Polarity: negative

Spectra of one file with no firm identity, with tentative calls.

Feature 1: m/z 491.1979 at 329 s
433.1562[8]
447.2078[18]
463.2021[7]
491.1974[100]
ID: Likely formula C31H28N2O4 ([M-H]-, ion C31H27N2O4-). Estimated probability 0.74.
Assigned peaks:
491.1974 C31H27N2O4- precursor
463.2021 C30H27N2O3- (loss of CO)
447.2078 C30H27N2O2- (loss of CO2)
433.1562 C28H21N2O3- (loss of C3H6O)

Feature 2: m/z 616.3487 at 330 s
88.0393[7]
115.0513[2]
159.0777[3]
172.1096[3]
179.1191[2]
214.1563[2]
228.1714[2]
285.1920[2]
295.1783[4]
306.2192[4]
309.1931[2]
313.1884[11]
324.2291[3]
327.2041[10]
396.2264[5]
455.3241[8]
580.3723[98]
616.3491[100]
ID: Tentative composition C29H51ClN5O7-. Estimated probability 0.68.
Assigned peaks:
616.3491 C29H51ClN5O7- precursor
580.3723 C29H50N5O7- (loss of HCl)
455.3241 C23H43N4O5-
327.2041 C15H27N4O4-
313.1884 C14H25N4O4-
306.2192 C17H28N3O2-
295.1783 C14H23N4O3-

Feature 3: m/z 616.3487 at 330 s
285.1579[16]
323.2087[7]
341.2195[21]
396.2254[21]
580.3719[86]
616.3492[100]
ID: Likely formula C29H51N5O7 ([M+Cl]-, ion C29H51ClN5O7-). Estimated probability 0.79.
Assigned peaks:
616.3492 C29H51ClN5O7- precursor
580.3719 C29H50N5O7- (loss of HCl)
396.2254 C18H30N5O5-
341.2195 C16H29N4O4-

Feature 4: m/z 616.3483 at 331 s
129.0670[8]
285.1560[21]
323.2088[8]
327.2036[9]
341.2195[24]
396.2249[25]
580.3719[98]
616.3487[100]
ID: Likely formula C29H51N5O7 ([M+Cl]-, ion C29H51ClN5O7-). Estimated probability 0.79.
Assigned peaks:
616.3487 C29H51ClN5O7- precursor
580.3719 C29H50N5O7- (loss of HCl)
396.2249 C18H30N5O5-
341.2195 C16H29N4O4-
327.2036 C15H27N4O4-
285.1560 C12H21N4O4-
129.0670 C5H9N2O2-

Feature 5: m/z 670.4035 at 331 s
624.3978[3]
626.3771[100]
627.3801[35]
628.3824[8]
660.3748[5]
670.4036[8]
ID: Ion formula C32H56N5O10-; adduct and structure open. This scan alone may not settle the call. Estimated probability 0.98.
Assigned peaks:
670.4036 C32H56N5O10- precursor
626.3771 C30H52N5O9- (loss of C2H4O)

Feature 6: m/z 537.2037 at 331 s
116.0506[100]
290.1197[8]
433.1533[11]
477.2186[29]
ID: Tentative composition C32H29N2O6-. This scan alone may not settle the call. Estimated probability 0.87.
Assigned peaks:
433.1533 C25H23NO6-•
290.1197 C19H16NO2-
116.0506 C8H6N-

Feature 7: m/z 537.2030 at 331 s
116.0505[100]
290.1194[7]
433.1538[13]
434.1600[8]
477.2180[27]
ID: Likely formula C32H30N2O6 ([M-H]-, ion C32H29N2O6-). This scan alone may not settle the call. Estimated probability 0.77.
Assigned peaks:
434.1600 C25H24NO6-
433.1538 C25H23NO6-•
290.1194 C19H16NO2-
116.0505 C8H6N-

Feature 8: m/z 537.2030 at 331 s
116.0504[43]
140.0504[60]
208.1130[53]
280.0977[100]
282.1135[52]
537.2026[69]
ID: Likely formula C32H30N2O6 ([M-H]-, ion C32H29N2O6-). Estimated probability 0.82.
Assigned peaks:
537.2026 C32H29N2O6- precursor
282.1135 C17H16NO3-
280.0977 C17H14NO3-
208.1130 C15H14N-
140.0504 C10H6N-
116.0504 C8H6N-

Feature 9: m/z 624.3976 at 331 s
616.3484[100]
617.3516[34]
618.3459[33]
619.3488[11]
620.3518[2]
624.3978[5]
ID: Ion formula C31H54N5O8-; adduct and structure open. This scan alone may not settle the call. Much of the strong signal is not assigned to this ion.

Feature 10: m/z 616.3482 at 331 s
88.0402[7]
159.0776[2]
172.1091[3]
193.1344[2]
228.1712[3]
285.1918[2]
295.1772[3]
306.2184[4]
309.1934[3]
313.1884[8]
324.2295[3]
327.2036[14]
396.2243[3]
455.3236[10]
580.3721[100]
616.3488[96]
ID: Tentative composition C29H51ClN5O7-. Estimated probability 0.68.
Assigned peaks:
616.3488 C29H51ClN5O7- precursor
580.3721 C29H50N5O7- (loss of HCl)
455.3236 C23H43N4O5-
327.2036 C15H27N4O4-
313.1884 C14H25N4O4-
306.2184 C17H28N3O2-
88.0402 C3H6NO2-

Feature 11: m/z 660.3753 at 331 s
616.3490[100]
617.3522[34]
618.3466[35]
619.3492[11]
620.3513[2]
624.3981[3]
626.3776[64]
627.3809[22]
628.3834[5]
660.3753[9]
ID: Ion formula C31H55ClN5O8-; adduct and structure open. This scan alone may not settle the call.

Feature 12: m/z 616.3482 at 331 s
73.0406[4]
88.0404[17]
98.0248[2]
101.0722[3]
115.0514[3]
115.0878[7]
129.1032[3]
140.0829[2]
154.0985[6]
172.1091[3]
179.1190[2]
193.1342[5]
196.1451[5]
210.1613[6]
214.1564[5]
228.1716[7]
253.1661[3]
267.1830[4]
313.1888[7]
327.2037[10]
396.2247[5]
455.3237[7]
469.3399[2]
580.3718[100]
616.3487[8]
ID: Tentative composition C29H51ClN5O7-. Estimated probability 0.68.
Assigned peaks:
616.3487 C29H51ClN5O7- precursor
580.3718 C29H50N5O7- (loss of HCl)
455.3237 C23H43N4O5-
396.2247 C18H30N5O5-
327.2037 C15H27N4O4-
313.1888 C14H25N4O4-
228.1716 C11H22N3O2-
214.1564 C10H20N3O2-
210.1613 C11H20N3O-
196.1451 C10H18N3O-
193.1342 C11H17N2O-
154.0985 C7H12N3O-
115.0878 C5H11N2O-
88.0404 C3H6NO2-
73.0406 C2H5N2O-

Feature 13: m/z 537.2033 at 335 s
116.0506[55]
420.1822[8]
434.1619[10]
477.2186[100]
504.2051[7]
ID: Tentative composition C32H29N2O6-. This scan alone may not settle the call. Estimated probability 0.87.
Assigned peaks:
434.1619 C25H24NO6-
116.0506 C8H6N-

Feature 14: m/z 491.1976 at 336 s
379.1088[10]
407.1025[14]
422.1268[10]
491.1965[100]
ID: Tentative composition C31H27N2O4-. This scan alone may not settle the call. Estimated probability 0.82.
Assigned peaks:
491.1965 C31H27N2O4- precursor
422.1268 C26H18N2O4-•
379.1088 C24H15N2O3-

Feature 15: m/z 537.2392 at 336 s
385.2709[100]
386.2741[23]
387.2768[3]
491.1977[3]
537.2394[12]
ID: Ion formula C33H33N2O5-; adduct and structure open. This scan alone may not settle the call. Much of the strong signal is not assigned to this ion.

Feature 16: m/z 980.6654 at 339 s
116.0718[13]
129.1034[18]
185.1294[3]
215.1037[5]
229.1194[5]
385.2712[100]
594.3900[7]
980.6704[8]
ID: Fragments with one fitting formula: 129.1034 C6H13N2O-, 116.0718 C5H10NO2-. No confident formula. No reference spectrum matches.
